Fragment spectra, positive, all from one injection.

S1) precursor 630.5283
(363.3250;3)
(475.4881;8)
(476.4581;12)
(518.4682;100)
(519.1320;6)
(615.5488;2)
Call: Candidate ion formulas, none certain: C36H72NO7+ (66% of fragment height). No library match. RT 35.8 min.

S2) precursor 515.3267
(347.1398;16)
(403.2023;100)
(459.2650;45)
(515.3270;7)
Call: C31H48O4P+; most likely C31H47O4P as [M+H]+. No structure assigned. RT 34.1 min.
Peak formulas, by exact mass: 347.1398 C19H24O4P+ (loss of C12H24) | 403.2023 C23H32O4P+ (loss of C8H16) | 459.2650 C27H40O4P+ (loss of C4H8) | 515.3270 C31H48O4P+ precursor

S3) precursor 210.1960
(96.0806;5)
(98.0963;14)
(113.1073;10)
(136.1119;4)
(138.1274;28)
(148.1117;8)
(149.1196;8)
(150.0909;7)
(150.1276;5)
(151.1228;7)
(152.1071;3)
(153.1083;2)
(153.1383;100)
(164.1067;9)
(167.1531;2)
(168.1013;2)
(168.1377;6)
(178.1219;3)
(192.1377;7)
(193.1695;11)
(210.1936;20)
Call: C12H24N3+; most likely C12H23N3 as [M+H]+. No structure assigned. RT 35.1 min.
Peak formulas, by exact mass: 96.0806 C6H10N+ (loss of C6H14N2) | 98.0963 C6H12N+ (loss of C6H12N2) | 113.1073 C6H13N2+ (loss of C6H11N) | 138.1274 C9H16N+ (loss of C3H8N2) | 150.1276 C10H16N+ (loss of C2H8N2) | 151.1228 C9H15N2+ (loss of C3H9N) | 153.1383 C9H17N2+ (loss of C3H7N) | 193.1695 C12H21N2+ (loss of NH3)

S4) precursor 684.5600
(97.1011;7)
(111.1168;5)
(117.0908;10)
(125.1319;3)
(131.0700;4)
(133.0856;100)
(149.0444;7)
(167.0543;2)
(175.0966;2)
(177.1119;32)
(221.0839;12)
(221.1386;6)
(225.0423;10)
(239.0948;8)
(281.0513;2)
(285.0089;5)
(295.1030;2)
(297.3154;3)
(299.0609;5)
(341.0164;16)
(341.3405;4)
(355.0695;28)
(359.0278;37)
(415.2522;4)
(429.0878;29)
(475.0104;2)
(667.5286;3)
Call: Likely siloxane background ion. RT 35.5 min.

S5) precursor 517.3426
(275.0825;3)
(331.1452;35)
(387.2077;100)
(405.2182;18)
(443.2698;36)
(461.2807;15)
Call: Mass differences fit C4H8 to 461.2807. Candidate ion formulas, none certain: C31H50O4P+ (97% of fragment height). The first would be C31H49O4P as [M+H]+. If C31H50O4P+: main product ions: 461.2807 C27H42O4P+, 443.2698 C27H40O3P+, 405.2182 C23H34O4P+, 387.2077 C23H32O3P+, 331.1452 C19H24O3P+. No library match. RT 35.4 min.

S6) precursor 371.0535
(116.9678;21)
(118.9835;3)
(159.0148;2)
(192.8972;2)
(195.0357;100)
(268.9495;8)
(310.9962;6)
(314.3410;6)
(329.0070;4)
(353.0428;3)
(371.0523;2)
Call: Likely metal adduct ion. RT 35.0 min.

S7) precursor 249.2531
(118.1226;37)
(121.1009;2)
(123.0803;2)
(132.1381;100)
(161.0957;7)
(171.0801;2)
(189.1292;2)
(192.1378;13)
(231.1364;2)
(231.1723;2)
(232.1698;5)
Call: Small ions: 132.1381 C7H18NO+, 118.1226 C6H16NO+. No formula scored well. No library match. RT 35.7 min.

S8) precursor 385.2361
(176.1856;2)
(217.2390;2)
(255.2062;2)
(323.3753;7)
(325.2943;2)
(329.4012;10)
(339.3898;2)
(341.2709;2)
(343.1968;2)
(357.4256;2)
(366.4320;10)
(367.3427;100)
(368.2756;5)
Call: Composition C24H33O4+; not identified further. This scan alone may not settle the call. Much of the strong signal is not assigned to this ion. RT 35.7 min.

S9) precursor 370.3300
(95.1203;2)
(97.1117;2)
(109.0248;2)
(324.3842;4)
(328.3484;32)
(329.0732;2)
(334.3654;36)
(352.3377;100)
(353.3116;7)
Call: Composition C22H44NO3+; not identified further. This scan alone may not settle the call. Much of the strong signal is not assigned to this ion. RT 36.2 min.

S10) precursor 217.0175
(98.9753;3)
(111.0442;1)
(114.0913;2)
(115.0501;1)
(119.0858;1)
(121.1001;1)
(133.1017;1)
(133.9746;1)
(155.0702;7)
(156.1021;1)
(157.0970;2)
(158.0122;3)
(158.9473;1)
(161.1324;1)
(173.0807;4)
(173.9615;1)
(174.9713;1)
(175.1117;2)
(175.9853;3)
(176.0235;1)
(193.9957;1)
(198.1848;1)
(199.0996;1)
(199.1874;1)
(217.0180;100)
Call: Small ions: 111.0442 C6H7O2+. No formula scored well. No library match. RT 34.8 min.

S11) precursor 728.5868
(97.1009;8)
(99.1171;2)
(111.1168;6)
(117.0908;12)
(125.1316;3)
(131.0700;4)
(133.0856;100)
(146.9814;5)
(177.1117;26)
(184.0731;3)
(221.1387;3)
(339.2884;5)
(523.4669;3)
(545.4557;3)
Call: [M+NH4]+ of C38H78O11; a weak lead is CCCCCCCCCCCCCCCCCCOCCOCCOCCOCCOCCOCCOCCOCCOCCOCCO or something close to it. RT 34.8 min.
Peak formulas, by exact mass: 97.1009 C7H13+ | 111.1168 C8H15+ | 117.0908 C6H13O2+ | 339.2884 C21H39O3+
Structure candidates for C38H78O11 [M+NH4]+, most likely first: 0.37 CCCCCCCCCCCCCCCCCCOCCOCCOCCOCCOCCOCCOCCOCCOCCOCCO | 0.63 not listed

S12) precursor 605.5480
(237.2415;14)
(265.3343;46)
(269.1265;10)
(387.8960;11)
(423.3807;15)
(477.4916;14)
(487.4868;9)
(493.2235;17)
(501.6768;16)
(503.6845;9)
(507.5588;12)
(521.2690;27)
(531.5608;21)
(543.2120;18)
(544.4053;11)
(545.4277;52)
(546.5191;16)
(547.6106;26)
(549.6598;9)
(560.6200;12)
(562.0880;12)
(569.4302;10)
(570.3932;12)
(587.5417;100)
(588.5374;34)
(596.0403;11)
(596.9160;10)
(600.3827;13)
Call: Best ion formula, uncertain: C39H73O4+. RT 35.7 min.

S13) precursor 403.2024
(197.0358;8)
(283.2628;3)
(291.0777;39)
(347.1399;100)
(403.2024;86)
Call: Best ion formula, uncertain: C23H32O4P+. RT 34.4 min.
Peak formulas, by exact mass: 197.0358 C9H10O3P+ | 291.0777 C15H16O4P+ (loss of C8H16) | 347.1399 C19H24O4P+ (loss of C4H8) | 403.2024 C23H32O4P+ precursor
Structure candidates for C23H31O4P [M+H]+, most likely first: 0.16 Cc1cc2c(c(C(C)(C)C)c1)OP(=O)(O)Oc1c(cc(C)cc1C(C)(C)C)C2 | 0.84 not listed

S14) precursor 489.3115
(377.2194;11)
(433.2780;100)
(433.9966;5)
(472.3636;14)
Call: Composition C29H46O4P+; not identified further. This scan alone may not settle the call. Much of the strong signal is not assigned to this ion. RT 34.3 min.

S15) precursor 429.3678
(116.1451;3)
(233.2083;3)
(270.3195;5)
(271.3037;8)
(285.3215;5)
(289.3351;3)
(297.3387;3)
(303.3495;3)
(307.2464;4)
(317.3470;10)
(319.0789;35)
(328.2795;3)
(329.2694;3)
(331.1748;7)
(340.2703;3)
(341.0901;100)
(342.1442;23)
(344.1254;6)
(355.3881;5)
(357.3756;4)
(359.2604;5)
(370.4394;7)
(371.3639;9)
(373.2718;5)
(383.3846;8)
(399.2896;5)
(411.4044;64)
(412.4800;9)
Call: Best ion formula, uncertain: C27H50NaO2+. Another ion of the same compound would help confirm this. Much of the strong signal is not assigned to this ion. RT 36.2 min.

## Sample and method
Source: Homo sapiens
Mass spectrometer: LTQ Orbitrap Velos
Time: 0 h
Method: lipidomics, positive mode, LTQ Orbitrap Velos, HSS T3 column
Material: primary human airway epithelial cells
Treatment: icMERS-CoV infection
Extract: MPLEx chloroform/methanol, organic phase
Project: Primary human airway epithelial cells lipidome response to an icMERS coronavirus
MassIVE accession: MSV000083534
